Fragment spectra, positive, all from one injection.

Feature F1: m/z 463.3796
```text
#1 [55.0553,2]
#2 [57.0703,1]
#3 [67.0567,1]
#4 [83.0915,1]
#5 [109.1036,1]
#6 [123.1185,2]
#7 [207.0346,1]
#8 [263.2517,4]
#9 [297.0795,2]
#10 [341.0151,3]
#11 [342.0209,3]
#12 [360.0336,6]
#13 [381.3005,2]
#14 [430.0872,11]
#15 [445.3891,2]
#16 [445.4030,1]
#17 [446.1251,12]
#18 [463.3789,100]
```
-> Low-mass fragments fit 57.0703 C4H9+, 55.0553 C4H7+. No confident formula. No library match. RT 9.3 min.

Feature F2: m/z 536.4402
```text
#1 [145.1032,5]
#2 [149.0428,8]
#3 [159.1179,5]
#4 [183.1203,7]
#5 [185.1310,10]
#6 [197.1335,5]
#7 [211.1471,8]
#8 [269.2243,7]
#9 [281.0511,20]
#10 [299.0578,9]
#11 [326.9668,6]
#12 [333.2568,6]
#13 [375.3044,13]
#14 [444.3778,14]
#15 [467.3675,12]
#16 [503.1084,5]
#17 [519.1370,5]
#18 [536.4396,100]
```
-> Low-mass fragments fit 159.1179 C12H15+. No confident formula. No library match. RT 9.5 min.

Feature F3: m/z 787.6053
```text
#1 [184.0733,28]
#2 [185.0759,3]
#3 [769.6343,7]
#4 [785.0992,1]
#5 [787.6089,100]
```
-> Ion formula C44H85NO8P+; adduct and structure open. Class: Glycerophospholipids. What was isolated is the M+1 isotope of that ion. Confidence 0.98. RT 9.6 min.

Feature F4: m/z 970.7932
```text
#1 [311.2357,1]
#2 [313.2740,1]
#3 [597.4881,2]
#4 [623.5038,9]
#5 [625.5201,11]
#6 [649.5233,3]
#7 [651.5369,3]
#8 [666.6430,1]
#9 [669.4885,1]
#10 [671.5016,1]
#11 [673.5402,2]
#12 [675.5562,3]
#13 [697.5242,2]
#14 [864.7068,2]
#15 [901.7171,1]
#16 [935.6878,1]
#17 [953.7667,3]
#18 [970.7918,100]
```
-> Ion formula probably C63H104NO6+. Confidence 0.85. RT 10.1 min.
Annotated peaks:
  311.2357 C22H31O+
  313.2740 C19H37O3+
  597.4881 C39H65O4+
  623.5038 C41H67O4+
  625.5201 C41H69O4+
  651.5369 C43H71O4+
  666.6430 C42H84NO4+
  669.4885 C45H65O4+
  671.5016 C45H67O4+
  673.5402 C42H73O6+
  675.5562 C42H75O6+
  697.5242 C47H69O4+
  864.7068 C55H94NO6+
  901.7171 C58H95NO6+•
  953.7667 C63H101O6+ (loss of NH3)
  970.7918 C63H104NO6+ (precursor)

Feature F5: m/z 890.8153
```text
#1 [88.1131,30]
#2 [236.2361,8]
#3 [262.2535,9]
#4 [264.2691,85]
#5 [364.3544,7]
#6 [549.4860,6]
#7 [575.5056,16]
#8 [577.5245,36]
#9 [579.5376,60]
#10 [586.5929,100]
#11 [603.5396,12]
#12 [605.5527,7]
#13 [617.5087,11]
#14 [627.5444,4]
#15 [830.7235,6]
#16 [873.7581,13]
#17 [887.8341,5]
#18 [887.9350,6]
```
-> Ion formula probably C56H108NO6+. Confidence 0.83. RT 10.2 min.
Annotated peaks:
  236.2361 C16H30N+
  262.2535 C18H32N+
  264.2691 C18H34N+
  549.4860 C35H65O4+
  575.5056 C37H67O4+
  579.5376 C37H71O4+
  586.5929 C40H76NO+
  603.5396 C39H71O4+
  605.5527 C39H73O4+

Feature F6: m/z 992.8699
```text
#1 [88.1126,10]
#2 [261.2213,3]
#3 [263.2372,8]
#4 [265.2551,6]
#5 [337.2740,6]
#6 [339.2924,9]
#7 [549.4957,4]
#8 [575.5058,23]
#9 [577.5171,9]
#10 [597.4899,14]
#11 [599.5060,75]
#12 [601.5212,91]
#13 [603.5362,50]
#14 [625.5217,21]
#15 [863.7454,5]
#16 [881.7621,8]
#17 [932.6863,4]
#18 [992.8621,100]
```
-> C64H114NO6+; most likely C64H110O6 as [M+NH4]+. No structure assigned. Class: Glycerolipids. Confidence 0.90. RT 10.3 min.
Annotated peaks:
  263.2372 C18H31O+
  337.2740 C21H37O3+
  575.5058 C37H67O4+
  577.5171 C37H69O4+
  597.4899 C39H65O4+
  599.5060 C39H67O4+
  601.5212 C39H69O4+
  603.5362 C39H71O4+
  625.5217 C41H69O4+
  863.7454 C57H99O5+
  881.7621 C57H101O6+
  992.8621 C64H114NO6+ (precursor)

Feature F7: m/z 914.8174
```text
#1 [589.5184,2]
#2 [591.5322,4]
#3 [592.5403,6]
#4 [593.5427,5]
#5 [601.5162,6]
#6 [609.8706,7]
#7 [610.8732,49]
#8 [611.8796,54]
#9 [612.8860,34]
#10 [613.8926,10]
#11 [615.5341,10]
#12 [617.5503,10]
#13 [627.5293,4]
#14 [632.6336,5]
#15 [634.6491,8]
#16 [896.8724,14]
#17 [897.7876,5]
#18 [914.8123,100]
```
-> Ion formula probably C58H108NO6+. A better scan would help confirm this. Some main peaks are unassigned, so the spectrum may be mixed. RT 10.5 min.

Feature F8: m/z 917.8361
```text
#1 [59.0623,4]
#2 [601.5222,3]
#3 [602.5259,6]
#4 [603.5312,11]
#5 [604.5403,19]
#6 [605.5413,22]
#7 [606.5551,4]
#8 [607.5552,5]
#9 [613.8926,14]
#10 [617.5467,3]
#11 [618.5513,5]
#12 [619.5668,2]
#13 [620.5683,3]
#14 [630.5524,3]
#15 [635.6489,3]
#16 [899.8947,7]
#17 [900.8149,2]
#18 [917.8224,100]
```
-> Ion formula C58H110NO6+; adduct and structure open. Class: Glycerolipids. What was isolated is the M+1 isotope of that ion. Confidence 0.92. RT 10.6 min.

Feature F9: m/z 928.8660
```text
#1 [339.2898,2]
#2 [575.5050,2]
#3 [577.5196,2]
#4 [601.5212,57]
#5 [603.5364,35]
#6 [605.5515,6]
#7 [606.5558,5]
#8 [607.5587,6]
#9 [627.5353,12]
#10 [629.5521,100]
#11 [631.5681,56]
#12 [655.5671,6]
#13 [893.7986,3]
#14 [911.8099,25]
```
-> Ion formula probably C60H114NO5+. This ion alone may not settle the call. Confidence 0.54. RT 10.6 min.
Annotated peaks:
  601.5212 C39H69O4+
  603.5364 C39H71O4+
  605.5515 C39H73O4+
  629.5521 C41H73O4+
  631.5681 C41H75O4+

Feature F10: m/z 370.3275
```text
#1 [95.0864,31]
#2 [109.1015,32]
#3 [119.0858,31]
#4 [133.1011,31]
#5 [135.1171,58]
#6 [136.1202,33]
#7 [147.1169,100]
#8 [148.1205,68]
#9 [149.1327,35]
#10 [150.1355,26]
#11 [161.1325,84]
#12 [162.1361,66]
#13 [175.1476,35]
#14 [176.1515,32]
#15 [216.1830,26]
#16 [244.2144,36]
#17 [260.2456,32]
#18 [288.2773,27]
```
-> Low-mass fragments fit 161.1325 C12H17+, 149.1327 C11H17+, 147.1169 C11H15+, 135.1171 C10H15+, 133.1011 C10H13+, 119.0858 C9H11+, 109.1015 C8H13+, 95.0864 C7H11+. No confident formula. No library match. RT 10.8 min.

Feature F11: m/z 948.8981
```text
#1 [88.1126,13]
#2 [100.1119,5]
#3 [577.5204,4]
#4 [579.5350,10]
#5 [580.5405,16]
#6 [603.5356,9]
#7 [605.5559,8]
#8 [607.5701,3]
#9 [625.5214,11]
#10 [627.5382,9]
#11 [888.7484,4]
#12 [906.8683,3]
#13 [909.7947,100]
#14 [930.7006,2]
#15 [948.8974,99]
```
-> Ion formula probably C60H118NO6+. The call may need more than this one scan. RT 10.9 min.

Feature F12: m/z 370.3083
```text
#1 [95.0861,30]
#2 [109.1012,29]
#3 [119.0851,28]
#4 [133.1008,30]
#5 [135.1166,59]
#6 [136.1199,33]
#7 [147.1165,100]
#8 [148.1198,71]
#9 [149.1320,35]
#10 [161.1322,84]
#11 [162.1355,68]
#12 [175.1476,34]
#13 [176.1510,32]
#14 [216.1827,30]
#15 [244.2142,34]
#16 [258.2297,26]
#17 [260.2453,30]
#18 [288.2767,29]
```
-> Low-mass fragments fit 161.1322 C12H17+, 149.1320 C11H17+, 147.1165 C11H15+, 135.1166 C10H15+, 133.1008 C10H13+, 119.0851 C9H11+, 109.1012 C8H13+, 95.0861 C7H11+. Tentative formulas, best first: C20H40N3O3+ (95% of fragment height). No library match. RT 11.0 min.

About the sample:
Sample metadata: run type: pooled QC
Study: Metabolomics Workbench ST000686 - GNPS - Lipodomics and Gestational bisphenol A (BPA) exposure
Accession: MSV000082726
